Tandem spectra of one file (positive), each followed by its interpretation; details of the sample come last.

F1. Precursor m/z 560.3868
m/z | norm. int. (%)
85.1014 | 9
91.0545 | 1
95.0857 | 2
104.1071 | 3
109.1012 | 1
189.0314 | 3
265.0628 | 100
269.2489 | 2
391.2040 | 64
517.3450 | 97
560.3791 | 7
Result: Fragments with one fitting formula: 85.1014 C6H13+. Candidate ion formulas, none certain: C33H55NO4P+, score 0.35. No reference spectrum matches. Retention 12.8 min.

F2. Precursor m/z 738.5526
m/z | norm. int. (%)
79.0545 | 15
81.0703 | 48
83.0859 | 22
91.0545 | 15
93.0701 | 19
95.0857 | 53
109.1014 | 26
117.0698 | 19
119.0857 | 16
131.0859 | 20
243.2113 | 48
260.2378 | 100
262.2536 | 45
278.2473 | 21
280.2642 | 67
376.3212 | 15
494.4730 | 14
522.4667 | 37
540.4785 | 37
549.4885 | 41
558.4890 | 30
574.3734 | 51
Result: A weak lead: HexCer 36:4;O3, C42H75NO9, [M+H]+. Retention 12.8 min.
Annotated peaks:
m/z 558.4890 C36H64NO3+
m/z 549.4885 C35H65O4+
m/z 540.4785 C36H62NO2+
m/z 494.4730 C35H60N+
m/z 376.3212 C24H42NO2+
m/z 280.2642 C18H34NO+
m/z 278.2473 C18H32NO+
m/z 262.2536 C18H32N+
m/z 260.2378 C18H30N+
m/z 243.2113 C18H27+
m/z 131.0859 C10H11+
m/z 119.0857 C9H11+
m/z 117.0698 C9H9+
m/z 109.1014 C8H13+
m/z 95.0857 C7H11+
m/z 93.0701 C7H9+
m/z 91.0545 C7H7+
m/z 83.0859 C6H11+
m/z 81.0703 C6H9+
m/z 79.0545 C6H7+

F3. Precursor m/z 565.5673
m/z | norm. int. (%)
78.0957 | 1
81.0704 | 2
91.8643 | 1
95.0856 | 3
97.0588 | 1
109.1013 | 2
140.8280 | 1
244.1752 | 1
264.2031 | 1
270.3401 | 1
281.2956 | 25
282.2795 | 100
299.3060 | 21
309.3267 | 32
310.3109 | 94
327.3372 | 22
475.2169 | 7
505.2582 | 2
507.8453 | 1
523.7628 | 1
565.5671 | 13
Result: [M+H]+ of C36H72N2O2; probably N-[2-(hexadecanoylamino)ethyl]octadecanamide, CCCCCCCCCCCCCCCCCC(=O)NCCNC(=O)CCCCCCCCCCCCCCC or a near isomer. Likely class: Fatty Acyls. Retention 12.4 min.
Possible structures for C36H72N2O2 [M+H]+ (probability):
73% N-[2-(hexadecanoylamino)ethyl]octadecanamide, CCCCCCCCCCCCCCCCCC(=O)NCCNC(=O)CCCCCCCCCCCCCCC
27% none of these
Annotated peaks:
m/z 565.5671 C36H73N2O2+ precursor
m/z 327.3372 C20H43N2O+
m/z 310.3109 C20H40NO+
m/z 309.3267 C20H41N2+
m/z 299.3060 C18H39N2O+
m/z 282.2795 C18H36NO+
m/z 281.2956 C18H37N2+

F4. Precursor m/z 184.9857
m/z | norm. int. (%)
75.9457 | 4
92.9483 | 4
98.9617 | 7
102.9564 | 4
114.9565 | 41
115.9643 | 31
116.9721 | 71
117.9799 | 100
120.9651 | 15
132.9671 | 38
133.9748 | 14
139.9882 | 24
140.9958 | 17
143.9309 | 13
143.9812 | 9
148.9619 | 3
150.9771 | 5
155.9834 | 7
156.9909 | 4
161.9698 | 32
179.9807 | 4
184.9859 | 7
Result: Likely inorganic or metal-containing ion. Retention 12.8 min.

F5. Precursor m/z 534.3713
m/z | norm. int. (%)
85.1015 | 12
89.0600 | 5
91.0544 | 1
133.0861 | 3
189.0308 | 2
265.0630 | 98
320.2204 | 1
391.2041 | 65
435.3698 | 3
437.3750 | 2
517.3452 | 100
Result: Tentative composition C31H53NO4P+. Likely class: Organic phosphoric acids and derivatives. Retention 12.8 min.
Annotated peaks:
m/z 517.3452 C31H50O4P+ (loss of NH3)
m/z 391.2041 C22H32O4P+
m/z 265.0630 C13H14O4P+
m/z 85.1015 C6H13+

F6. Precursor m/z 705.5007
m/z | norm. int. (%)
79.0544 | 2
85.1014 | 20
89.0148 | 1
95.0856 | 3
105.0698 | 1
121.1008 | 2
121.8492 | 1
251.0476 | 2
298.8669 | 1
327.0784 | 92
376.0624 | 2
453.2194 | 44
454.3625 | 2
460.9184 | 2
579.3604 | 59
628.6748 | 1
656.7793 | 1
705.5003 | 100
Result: Tentative composition C45H70O4P+. Retention 12.5 min.
Possible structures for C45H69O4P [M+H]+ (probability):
9% tris(2-nonylphenyl) phosphate, CCCCCCCCCc1ccccc1OP(=O)(Oc1ccccc1CCCCCCCCC)Oc1ccccc1CCCCCCCCC
7% tris[2-(7-methyloctyl)phenyl] phosphate, CC(C)CCCCCCc1ccccc1OP(=O)(Oc1ccccc1CCCCCCC(C)C)Oc1ccccc1CCCCCCC(C)C
7% tris(4-nonylphenyl) phosphate, CCCCCCCCCc1ccc(OP(=O)(Oc2ccc(CCCCCCCCC)cc2)Oc2ccc(CCCCCCCCC)cc2)cc1
4% CCCCCCC(C)(C)c1ccc(OP(=O)(Oc2ccc(C(C)(C)CCCCCC)cc2)Oc2ccc(C(C)(C)CCCCCC)cc2)cc1 (in silico)
73% none of these
Annotated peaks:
m/z 705.5003 C45H70O4P+ precursor
m/z 579.3604 C36H52O4P+
m/z 453.2194 C27H34O4P+
m/z 327.0784 C18H16O4P+
m/z 85.1014 C6H13+

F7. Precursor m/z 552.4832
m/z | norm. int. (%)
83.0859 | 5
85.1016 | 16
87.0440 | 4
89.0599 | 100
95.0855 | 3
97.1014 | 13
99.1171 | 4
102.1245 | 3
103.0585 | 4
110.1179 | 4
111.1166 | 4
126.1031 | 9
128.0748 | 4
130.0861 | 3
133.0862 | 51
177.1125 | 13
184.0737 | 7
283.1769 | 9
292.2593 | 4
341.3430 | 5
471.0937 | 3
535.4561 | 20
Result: [M+NH4]+ of C30H62O7; a weak lead is CCCCCCCCCCCCCCCCCCOCCOCCOCCOCCOCCOCCO or something close to it. Likely class: Organooxygen compounds. Retention 12.7 min.
Possible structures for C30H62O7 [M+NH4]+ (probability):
63% CCCCCCCCCCCCCCCCCCOCCOCCOCCOCCOCCOCCO
37% none of these
Annotated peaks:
m/z 535.4561 C30H63O7+ (loss of NH3)
m/z 99.1171 C7H15+
m/z 97.1014 C7H13+
m/z 85.1016 C6H13+
m/z 83.0859 C6H11+

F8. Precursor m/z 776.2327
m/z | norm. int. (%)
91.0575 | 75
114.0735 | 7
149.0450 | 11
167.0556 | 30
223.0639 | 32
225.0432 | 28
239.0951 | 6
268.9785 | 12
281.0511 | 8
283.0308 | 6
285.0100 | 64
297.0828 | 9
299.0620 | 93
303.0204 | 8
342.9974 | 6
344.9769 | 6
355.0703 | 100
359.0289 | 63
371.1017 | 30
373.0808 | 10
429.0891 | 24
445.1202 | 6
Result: Likely siloxane background ion. Retention 12.6 min.

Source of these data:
Source given for the study: environmental samples
Instrument: Q Exactive
Run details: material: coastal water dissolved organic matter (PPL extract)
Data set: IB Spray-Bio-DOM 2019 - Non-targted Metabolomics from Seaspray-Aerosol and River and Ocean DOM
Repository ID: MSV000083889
